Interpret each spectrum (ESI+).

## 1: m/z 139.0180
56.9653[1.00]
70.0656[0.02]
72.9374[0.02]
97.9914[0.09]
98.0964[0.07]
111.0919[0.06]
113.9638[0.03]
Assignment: Reads as inorganic or metal-containing ion. This scan alone may not settle the call. RT 446 s.

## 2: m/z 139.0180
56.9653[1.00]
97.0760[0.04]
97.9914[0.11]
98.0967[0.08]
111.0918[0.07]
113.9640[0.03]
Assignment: Not annotated. RT 472 s.

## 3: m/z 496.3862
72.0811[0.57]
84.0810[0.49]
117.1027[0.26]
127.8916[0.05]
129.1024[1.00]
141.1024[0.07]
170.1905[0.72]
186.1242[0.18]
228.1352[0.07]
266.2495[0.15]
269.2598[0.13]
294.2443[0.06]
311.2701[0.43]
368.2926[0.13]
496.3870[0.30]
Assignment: Formula candidates: C26H50N5O4+ 0.54. Top candidate: [M+H]+ of C26H49N5O4. Under C26H50N5O4+: fragment formulas: 311.2701 C18H35N2O2+, 269.2598 C16H33N2O+, 228.1352 C10H18N3O3+, 186.1242 C8H16N3O2+, 170.1905 C11H24N+, 141.1024 C7H13N2O+, 129.1024 C6H13N2O+, 117.1027 C5H13N2O+, 84.0810 C5H10N+, 72.0811 C4H10N+. RT 488 s.

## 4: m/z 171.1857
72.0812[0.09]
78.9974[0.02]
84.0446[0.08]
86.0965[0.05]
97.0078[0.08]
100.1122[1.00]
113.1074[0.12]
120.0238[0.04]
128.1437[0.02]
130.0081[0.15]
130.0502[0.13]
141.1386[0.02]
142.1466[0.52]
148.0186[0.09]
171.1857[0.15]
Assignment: Ion C10H23N2+, likely [M+H]+ of C10H22N2; structure open. RT 539 s.
Assigned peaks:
72.0812: C4H10N+
86.0965: C5H12N+
100.1122: C6H14N+
113.1074: C6H13N2+
171.1857: C10H23N2+ (precursor)

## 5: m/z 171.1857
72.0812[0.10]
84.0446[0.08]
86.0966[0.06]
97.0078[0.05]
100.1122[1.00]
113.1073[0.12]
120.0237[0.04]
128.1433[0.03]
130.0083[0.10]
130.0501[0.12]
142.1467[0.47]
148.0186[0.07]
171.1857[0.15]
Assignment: Ion C10H23N2+, likely [M+H]+ of C10H22N2; structure open. RT 551 s.
Assigned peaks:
72.0812: C4H10N+
86.0966: C5H12N+
100.1122: C6H14N+
113.1073: C6H13N2+
171.1857: C10H23N2+ (precursor)

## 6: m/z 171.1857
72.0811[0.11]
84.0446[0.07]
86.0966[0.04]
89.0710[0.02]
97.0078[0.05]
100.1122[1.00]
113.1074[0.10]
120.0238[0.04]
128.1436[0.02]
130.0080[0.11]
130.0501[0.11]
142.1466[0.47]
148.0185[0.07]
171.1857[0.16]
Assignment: Ion C10H23N2+, likely [M+H]+ of C10H22N2; structure open. RT 560 s.
Assigned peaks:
72.0811: C4H10N+
86.0966: C5H12N+
100.1122: C6H14N+
113.1074: C6H13N2+
171.1857: C10H23N2+ (precursor)

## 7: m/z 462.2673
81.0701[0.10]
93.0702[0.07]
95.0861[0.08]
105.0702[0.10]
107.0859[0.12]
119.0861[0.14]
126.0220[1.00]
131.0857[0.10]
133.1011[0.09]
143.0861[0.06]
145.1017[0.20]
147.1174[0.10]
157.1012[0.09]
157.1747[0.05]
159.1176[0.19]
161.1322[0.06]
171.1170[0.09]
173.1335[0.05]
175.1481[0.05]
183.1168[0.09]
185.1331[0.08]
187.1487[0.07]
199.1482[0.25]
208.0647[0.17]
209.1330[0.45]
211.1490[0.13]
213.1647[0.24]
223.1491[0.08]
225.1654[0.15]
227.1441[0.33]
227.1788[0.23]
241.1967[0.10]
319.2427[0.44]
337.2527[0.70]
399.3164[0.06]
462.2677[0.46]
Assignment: Ion formula probably C26H40NO4S+. RT 567 s.
Assigned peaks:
81.0701: C6H9+
93.0702: C7H9+
95.0861: C7H11+
105.0702: C8H9+
107.0859: C8H11+
119.0861: C9H11+
126.0220: C2H8NO3S+
131.0857: C10H11+
133.1011: C10H13+
143.0861: C11H11+
145.1017: C11H13+
147.1174: C11H15+
157.1012: C12H13+
159.1176: C12H15+
161.1322: C12H17+
171.1170: C13H15+
173.1335: C13H17+
175.1481: C13H19+
183.1168: C14H15+
185.1331: C14H17+
187.1487: C14H19+
199.1482: C15H19+
208.0647: C7H14NO4S+
209.1330: C16H17+
211.1490: C16H19+
213.1647: C16H21+
223.1491: C17H19+
227.1441: C16H19O+
227.1788: C17H23+
319.2427: C24H31+
337.2527: C24H33O+
462.2677: C26H40NO4S+ (precursor)

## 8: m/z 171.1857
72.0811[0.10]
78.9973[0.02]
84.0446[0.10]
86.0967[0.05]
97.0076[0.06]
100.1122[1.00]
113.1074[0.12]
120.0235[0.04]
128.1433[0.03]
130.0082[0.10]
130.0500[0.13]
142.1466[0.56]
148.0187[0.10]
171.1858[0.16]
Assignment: Ion C10H23N2+, likely [M+H]+ of C10H22N2; structure open. RT 575 s.
Assigned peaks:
72.0811: C4H10N+
86.0967: C5H12N+
100.1122: C6H14N+
113.1074: C6H13N2+
171.1858: C10H23N2+ (precursor)
Possible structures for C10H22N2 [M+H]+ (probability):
N,N,N',N'-tetraethylethene-1,2-diamine, CCN(C=CN(CC)CC)CC, p=0.17
other, p=0.83

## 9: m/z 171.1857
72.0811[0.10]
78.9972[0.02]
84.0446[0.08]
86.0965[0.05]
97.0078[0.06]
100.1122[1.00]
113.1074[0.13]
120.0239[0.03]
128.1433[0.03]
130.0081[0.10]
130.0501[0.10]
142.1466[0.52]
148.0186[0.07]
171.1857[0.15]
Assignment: Ion C10H23N2+, likely [M+H]+ of C10H22N2; structure open. RT 582 s.
Assigned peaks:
72.0811: C4H10N+
86.0965: C5H12N+
100.1122: C6H14N+
113.1074: C6H13N2+
171.1857: C10H23N2+ (precursor)

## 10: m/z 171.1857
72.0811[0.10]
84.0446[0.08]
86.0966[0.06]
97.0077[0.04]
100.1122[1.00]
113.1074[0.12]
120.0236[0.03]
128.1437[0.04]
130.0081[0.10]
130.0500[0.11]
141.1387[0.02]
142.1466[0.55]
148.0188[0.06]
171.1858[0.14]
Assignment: Ion C10H23N2+, likely [M+H]+ of C10H22N2; structure open. RT 588 s.
Assigned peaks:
72.0811: C4H10N+
86.0966: C5H12N+
100.1122: C6H14N+
113.1074: C6H13N2+
171.1858: C10H23N2+ (precursor)
Possible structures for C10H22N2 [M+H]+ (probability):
N,N,N',N'-tetraethylethene-1,2-diamine, CCN(C=CN(CC)CC)CC, p=0.17
other, p=0.83

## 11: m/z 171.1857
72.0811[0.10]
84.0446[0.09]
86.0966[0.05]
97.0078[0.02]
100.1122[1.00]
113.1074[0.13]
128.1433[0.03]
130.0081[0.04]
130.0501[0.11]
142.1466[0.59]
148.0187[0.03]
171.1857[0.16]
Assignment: Ion C10H23N2+, likely [M+H]+ of C10H22N2; structure open. RT 617 s.
Assigned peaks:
72.0811: C4H10N+
86.0966: C5H12N+
100.1122: C6H14N+
113.1074: C6H13N2+
171.1857: C10H23N2+ (precursor)
Possible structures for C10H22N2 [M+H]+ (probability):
N,N,N',N'-tetraethylethene-1,2-diamine, CCN(C=CN(CC)CC)CC, p=0.17
other, p=0.83

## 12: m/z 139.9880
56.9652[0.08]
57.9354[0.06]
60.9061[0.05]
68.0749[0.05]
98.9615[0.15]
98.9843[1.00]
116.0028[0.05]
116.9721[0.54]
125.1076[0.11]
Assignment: Reads as inorganic or metal-containing ion. RT 637 s.

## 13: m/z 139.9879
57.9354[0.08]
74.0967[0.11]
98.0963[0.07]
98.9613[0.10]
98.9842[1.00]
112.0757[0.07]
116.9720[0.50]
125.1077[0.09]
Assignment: Reads as inorganic or metal-containing ion. RT 667 s.

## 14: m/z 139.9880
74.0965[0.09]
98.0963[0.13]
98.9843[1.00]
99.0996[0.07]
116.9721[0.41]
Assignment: Reads as inorganic or metal-containing ion. RT 679 s.

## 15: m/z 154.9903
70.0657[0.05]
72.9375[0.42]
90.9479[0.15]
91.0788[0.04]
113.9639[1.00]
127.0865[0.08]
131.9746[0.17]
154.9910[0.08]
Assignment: Reads as inorganic or metal-containing ion. RT 697 s.

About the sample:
Organism: Paenibacillus peoriae
MS platform: Q Exactive
Study design: Three Paenibacillus species were grown in spent coffee grounds and sampled over an 8-day incubation. Uninoculated coffee grounds and culture medium blanks serve as controls to see how each bacterium changes the coffee metabolome.
Treatment: inoculated with Paenibacillus
Time: 8 days
Extract: methanol-water 4:1
Method: C18 positive mode Q Exactive
Material: spent coffee grounds
Title: Paenibacillus in spent coffee grounds
Tags: Paenibacillus, Coffee, Food
